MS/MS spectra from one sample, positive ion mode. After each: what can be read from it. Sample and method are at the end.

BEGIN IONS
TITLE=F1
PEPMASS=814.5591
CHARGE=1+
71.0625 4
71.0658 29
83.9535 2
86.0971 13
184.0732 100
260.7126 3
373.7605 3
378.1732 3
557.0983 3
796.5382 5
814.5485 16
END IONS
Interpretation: Ion formula probably C44H81NO10P+. Likely class: Glycerophospholipids. Estimated probability 0.86. RT = 22.9 min.
Chance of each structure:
- p-isopgf2-pc, CCCCCCCCCCCCCCCC(=O)OCC(COP(=O)([O-])OCC[N+](C)(C)C)OC(=O)CCCC=CCC1C(O)CC(O)C1C=CC(O)CCCCC as [M+H-H2O]+, p=20%
- CCCCCCCCCCCCCCC=COCC(COP(=O)([O-])OCC[N+](C)(C)C)OC(=O)CCCC=CCC1C(O)CC(=O)C1C=CC(O)CCCCC as [M+H]+, p=8%
- CCCCCCCCCCCCCCC=COCC(COP(=O)([O-])OCC[N+](C)(C)C)OC(=O)CCCC=CCC1C(=O)CC(O)C1C=CC(O)CCCCC as [M+H]+, p=5%
- other, p=67%
Fragment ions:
- 86.0971 C5H12N+

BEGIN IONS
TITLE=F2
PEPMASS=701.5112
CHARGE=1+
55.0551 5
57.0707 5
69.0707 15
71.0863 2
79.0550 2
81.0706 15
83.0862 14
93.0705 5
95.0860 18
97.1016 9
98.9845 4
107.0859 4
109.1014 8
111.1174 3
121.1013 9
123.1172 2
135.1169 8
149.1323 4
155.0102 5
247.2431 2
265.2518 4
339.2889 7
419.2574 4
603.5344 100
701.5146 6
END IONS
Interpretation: The ion is C39H74O8P+. RT = 22.9 min

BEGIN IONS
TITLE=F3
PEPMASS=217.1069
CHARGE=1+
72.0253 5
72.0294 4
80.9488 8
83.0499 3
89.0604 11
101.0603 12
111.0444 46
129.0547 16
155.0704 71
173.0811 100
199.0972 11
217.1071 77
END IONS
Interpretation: The ion is C10H17O5+. A better scan would help confirm this. Estimated probability 0.97. RT = 23.1 min.
Fragment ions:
- 89.0604 C4H9O2+
- 101.0603 C5H9O2+
- 111.0444 C6H7O2+
- 129.0547 C6H9O3+ (loss of C4H8O2)
- 155.0704 C8H11O3+ (loss of C2H6O2)
- 173.0811 C8H13O4+ (loss of C2H4O)
- 199.0972 C10H15O4+ (loss of H2O)
- 217.1071 C10H17O5+ precursor

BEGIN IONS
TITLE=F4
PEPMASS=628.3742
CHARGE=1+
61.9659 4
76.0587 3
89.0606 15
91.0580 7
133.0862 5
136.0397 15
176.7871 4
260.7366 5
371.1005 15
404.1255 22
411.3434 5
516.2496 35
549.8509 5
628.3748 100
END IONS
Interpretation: Tentatively Bemotrizinol, CCCCC(CC)COc1ccc(-c2nc(-c3ccc(OC)cc3)nc(-c3ccc(OCC(CC)CCCC)cc3O)n2)c(O)c1 or a related isomer (C38H49N3O5, [M+H]+). The call may need more than this one scan. Estimated probability 0.62. RT = 23.1 min.
Chance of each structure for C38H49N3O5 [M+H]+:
- Bemotrizinol, CCCCC(CC)COc1ccc(-c2nc(-c3ccc(OC)cc3)nc(-c3ccc(OCC(CC)CCCC)cc3O)n2)c(O)c1, p=31%
- other, p=69%
Fragment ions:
- 136.0397 C7H6NO2+
- 404.1255 C22H18N3O5+
- 516.2496 C30H34N3O5+
- 628.3748 C38H50N3O5+ precursor

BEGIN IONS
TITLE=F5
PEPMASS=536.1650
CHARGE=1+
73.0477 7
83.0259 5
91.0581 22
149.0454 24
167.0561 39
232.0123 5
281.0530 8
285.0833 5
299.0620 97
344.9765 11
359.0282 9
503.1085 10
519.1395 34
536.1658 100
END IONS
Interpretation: Likely siloxane background ion. Estimated probability 0.95. RT = 22.9 min

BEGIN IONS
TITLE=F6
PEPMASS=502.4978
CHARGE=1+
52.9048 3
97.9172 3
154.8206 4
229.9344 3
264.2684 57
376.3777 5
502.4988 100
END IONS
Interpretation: Ion formula probably C34H64NO+. RT = 23.0 min

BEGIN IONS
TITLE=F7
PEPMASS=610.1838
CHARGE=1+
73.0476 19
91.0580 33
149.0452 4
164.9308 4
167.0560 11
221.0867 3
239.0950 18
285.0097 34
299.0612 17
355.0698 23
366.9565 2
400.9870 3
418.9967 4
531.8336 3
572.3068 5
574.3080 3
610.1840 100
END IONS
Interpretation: Likely siloxane background ion. Estimated probability 0.95. RT = 23.0 min

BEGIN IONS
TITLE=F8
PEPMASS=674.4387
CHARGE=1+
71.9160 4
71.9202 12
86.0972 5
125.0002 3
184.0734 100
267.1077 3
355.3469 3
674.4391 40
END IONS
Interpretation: Ion formula probably C35H65NO9P+. Likely class: Glycerophospholipids. Estimated probability 0.90. RT = 22.8 min.
Fragment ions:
- 86.0972 C5H12N+
- 674.4391 C35H65NO9P+ precursor

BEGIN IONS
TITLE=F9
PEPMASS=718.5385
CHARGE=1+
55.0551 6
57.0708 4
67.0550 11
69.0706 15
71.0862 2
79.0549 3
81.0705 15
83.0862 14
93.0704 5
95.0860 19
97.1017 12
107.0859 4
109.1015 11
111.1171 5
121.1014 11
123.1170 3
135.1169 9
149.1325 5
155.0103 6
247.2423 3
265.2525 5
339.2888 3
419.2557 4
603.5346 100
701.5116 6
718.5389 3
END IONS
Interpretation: The ion is C39H77NO8P+. Likely class: Glycerophospholipids. Estimated probability 0.99. RT = 22.8 min.
Fragment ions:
- 55.0551 C4H7+
- 67.0550 C5H7+
- 69.0706 C5H9+
- 81.0705 C6H9+
- 83.0862 C6H11+
- 93.0704 C7H9+
- 95.0860 C7H11+
- 97.1017 C7H13+
- 107.0859 C8H11+
- 109.1015 C8H13+
- 111.1171 C8H15+
- 121.1014 C9H13+
- 135.1169 C10H15+
- 149.1325 C11H17+
- 155.0103 C3H8O5P+
- 701.5116 C39H74O8P+ (loss of NH3)
- 718.5389 C39H77NO8P+ precursor

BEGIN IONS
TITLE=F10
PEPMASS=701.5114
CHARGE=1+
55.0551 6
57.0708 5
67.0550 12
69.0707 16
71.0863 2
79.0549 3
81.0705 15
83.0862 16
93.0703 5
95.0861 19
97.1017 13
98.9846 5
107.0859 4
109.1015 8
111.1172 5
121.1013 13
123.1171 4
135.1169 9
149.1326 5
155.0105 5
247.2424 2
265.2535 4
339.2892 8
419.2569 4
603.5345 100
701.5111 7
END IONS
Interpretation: The ion is C39H74O8P+. Likely class: Glycerophospholipids. Estimated probability 1.00. RT = 23.1 min.
Fragment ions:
- 55.0551 C4H7+
- 57.0708 C4H9+
- 67.0550 C5H7+
- 69.0707 C5H9+
- 81.0705 C6H9+
- 83.0862 C6H11+
- 93.0703 C7H9+
- 95.0861 C7H11+
- 97.1017 C7H13+
- 98.9846 H4O4P+
- 109.1015 C8H13+
- 111.1172 C8H15+
- 121.1013 C9H13+
- 135.1169 C10H15+
- 149.1326 C11H17+
- 155.0105 C3H8O5P+
- 419.2569 C21H40O6P+
- 701.5111 C39H74O8P+ precursor

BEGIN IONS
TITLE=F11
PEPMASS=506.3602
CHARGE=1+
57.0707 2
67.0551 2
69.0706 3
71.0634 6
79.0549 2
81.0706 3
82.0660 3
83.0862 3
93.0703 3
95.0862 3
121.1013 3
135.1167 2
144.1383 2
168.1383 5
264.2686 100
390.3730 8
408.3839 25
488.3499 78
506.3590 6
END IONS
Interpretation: Likely the lipid CerP 26:1;O2 (C26H52NO6P, [M+H]+). Estimated probability 0.81. RT = 23.1 min.
Fragment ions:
- 168.1383 C10H18NO+
- 264.2686 C18H34N+
- 408.3839 C26H50NO2+ (loss of H3PO4)
- 506.3590 C26H53NO6P+ precursor

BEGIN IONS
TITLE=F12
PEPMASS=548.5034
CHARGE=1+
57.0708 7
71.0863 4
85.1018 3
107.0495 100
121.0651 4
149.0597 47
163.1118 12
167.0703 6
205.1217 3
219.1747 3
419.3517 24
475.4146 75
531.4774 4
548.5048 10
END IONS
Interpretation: [M+NH4]+ of C35H62O3; probably Irganox 1076, CCCCCCCCCCCCCCCCCCOC(=O)CCc1cc(C(C)(C)C)c(O)c(C(C)(C)C)c1 or a near isomer. Likely class: Fatty Acyls. Estimated probability 0.72. RT = 22.9 min.
Chance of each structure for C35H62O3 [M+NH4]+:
- Irganox 1076, CCCCCCCCCCCCCCCCCCOC(=O)CCc1cc(C(C)(C)C)c(O)c(C(C)(C)C)c1, p=72%
- octadecyl 3-(2,3-ditert-butyl-4-hydroxyphenyl)propanoate, CCCCCCCCCCCCCCCCCCOC(=O)CCc1ccc(O)c(C(C)(C)C)c1C(C)(C)C, p=5%
- other, p=23%
Fragment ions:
- 57.0708 C4H9+
- 71.0863 C5H11+
- 107.0495 C7H7O+
- 121.0651 C8H9O+
- 149.0597 C9H9O2+
- 163.1118 C11H15O+
- 167.0703 C9H11O3+
- 475.4146 C31H55O3+ (loss of C4H11N)
- 531.4774 C35H63O3+ (loss of NH3)
- 548.5048 C35H66NO3+ precursor

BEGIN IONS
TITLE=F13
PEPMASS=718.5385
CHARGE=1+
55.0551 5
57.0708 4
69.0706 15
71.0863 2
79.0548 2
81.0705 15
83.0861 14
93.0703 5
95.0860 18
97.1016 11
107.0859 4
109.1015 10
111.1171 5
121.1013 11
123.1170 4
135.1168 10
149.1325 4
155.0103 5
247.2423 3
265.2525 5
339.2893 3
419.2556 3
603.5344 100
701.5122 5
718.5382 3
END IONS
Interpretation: The ion is C39H77NO8P+. RT = 23.0 min

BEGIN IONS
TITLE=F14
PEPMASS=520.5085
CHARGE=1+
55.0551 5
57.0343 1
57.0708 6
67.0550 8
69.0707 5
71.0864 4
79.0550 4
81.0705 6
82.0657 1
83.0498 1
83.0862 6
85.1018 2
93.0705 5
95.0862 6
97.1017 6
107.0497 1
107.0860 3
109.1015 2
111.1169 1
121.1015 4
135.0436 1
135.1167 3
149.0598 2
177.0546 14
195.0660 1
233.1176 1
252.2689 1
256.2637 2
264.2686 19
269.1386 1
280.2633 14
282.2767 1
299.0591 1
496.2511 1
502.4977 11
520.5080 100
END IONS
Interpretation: The ion is C34H66NO2+. Estimated probability 0.99. RT = 23.1 min.
Fragment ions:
- 55.0551 C4H7+
- 57.0343 C3H5O+
- 57.0708 C4H9+
- 67.0550 C5H7+
- 69.0707 C5H9+
- 71.0864 C5H11+
- 79.0550 C6H7+
- 81.0705 C6H9+
- 83.0498 C5H7O+
- 83.0862 C6H11+
- 85.1018 C6H13+
- 93.0705 C7H9+
- 95.0862 C7H11+
- 97.1017 C7H13+
- 107.0497 C7H7O+
- 107.0860 C8H11+
- 109.1015 C8H13+
- 121.1015 C9H13+
- 135.1167 C10H15+
- 252.2689 C17H34N+
- 256.2637 C16H34NO+
- 520.5080 C34H66NO2+ precursor

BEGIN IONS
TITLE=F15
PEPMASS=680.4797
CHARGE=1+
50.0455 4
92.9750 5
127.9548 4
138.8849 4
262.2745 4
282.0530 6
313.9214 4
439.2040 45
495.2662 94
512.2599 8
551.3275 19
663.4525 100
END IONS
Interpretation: The ion is C42H67NO4P+. This ion alone may not settle the call. Estimated probability 0.93. RT = 23.0 min.
Fragment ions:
- 92.9750 CH2O3P+
- 439.2040 C26H32O4P+
- 495.2662 C30H40O4P+

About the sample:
MS platform: Q Exactive
Study design: LC-MS/MS data from mouse whole brain lipid extracts and lipid standard mixes were acquired to support FDR-controlled metabolite annotation for imaging mass spectrometry. The runs differ mainly in collision energy and sample type (brain extract vs standard mix).
Run details: material: lipid standard mix; run type: standard; method: reverse phase LC, Q Exactive, positive mode
Project: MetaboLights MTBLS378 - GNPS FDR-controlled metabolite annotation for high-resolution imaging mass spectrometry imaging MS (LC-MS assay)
Tags: GNPS Metabolomics MetaboLights
